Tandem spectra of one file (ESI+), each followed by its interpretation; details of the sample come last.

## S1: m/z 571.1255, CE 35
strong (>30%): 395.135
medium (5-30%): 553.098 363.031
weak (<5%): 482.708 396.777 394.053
Candidate ion formulas, none certain: C28H27O11S+ 0.10. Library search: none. Elutes at 18.2 min.

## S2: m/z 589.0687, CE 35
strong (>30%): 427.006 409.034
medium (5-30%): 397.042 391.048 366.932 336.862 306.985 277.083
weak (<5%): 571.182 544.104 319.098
Candidate ion formulas, none certain: C17H28NaO17P2+ 0.50. If right, neutral C17H28O17P2, [M+Na]+. Assuming C17H28NaO17P2+: fragment formulas: 427.006 C16H12O12P+, 397.042 C11H20NaO10P2+, 336.862 CNaO15P2+. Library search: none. Elutes at 14.9 min.

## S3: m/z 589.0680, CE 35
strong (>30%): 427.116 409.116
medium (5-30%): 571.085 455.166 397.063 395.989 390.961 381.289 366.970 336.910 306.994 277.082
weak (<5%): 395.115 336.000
No formula scored well. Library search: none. Elutes at 17.2 min.

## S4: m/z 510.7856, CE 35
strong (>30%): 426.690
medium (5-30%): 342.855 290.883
Reads as inorganic or metal-containing ion. (p = 0.65). Elutes at 11.5 min.

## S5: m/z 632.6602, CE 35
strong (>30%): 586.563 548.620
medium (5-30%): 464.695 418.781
Reads as inorganic or metal-containing ion. (p = 0.65). Elutes at 11.3 min.

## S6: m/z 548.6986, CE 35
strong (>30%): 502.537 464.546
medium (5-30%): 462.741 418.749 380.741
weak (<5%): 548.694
Reads as inorganic or metal-containing ion. (p = 0.65). Elutes at 11.4 min.

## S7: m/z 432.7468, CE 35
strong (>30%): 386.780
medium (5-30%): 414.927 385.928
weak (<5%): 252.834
Reads as inorganic or metal-containing ion. (p = 0.65). Elutes at 11.4 min.

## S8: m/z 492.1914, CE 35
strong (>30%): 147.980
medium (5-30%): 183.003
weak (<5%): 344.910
Candidate ion formulas, none certain: C20H35N3O7PS+ 0.15. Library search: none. Elutes at 12.0 min.

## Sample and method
Listed for the study as a whole: Petroselinum crispum, blank sample
Acquired on: LTQ-FT (Thermo Fisher Scientific)
Run details: treatment: cultivation shelf grown, 34S labeled; cultivar: Paramount; tissue: shoot
Data set: LC-MS analysis of parsley
